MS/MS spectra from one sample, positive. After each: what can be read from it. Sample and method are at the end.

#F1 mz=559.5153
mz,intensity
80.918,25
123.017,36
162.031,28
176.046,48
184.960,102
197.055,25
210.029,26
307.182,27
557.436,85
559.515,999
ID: Likely inorganic or metal-containing ion. A better scan would help confirm this. Estimated probability 0.78. Elutes at 8.6 min.

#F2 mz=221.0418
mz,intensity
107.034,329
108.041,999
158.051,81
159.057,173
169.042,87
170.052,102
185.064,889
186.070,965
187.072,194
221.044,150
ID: Losses from the precursor: HCl to 185.064. By mass alone: 107.034 C3H7O4+. Elutes at 1.0 min.

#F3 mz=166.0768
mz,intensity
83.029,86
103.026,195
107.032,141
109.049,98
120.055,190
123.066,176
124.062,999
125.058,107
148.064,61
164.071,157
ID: Not annotated. Elutes at 9.2 min.

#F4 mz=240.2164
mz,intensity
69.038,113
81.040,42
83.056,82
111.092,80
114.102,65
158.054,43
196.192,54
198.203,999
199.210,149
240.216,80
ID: By mass alone: 114.102 C5H12N3+. Elutes at 9.3 min.

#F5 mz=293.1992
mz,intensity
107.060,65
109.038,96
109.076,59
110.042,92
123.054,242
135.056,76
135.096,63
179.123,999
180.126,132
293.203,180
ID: By mass alone: 109.076 C6H9N2+, 107.060 C6H7N2+. Elutes at 4.7 min.

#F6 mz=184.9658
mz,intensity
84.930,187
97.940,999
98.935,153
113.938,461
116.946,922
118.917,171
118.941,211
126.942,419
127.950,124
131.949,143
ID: Likely inorganic or metal-containing ion. Estimated probability 0.80. Elutes at 9.5 min.

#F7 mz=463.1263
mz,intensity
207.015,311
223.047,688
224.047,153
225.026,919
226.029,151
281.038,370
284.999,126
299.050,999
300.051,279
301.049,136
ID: Tentative formulas, best first: C21H24N2O8P+ 0.08. Elutes at 5.8 min.

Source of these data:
Mass spectrometer: impact HD
Sample metadata: method: C18 reversed phase, positive ESI, Q-TOF (impact HD); run type: blank
Title: Amycolatopsis sp AA4 - small dataset
Tags: Amycolatopsis, Actinobacteria
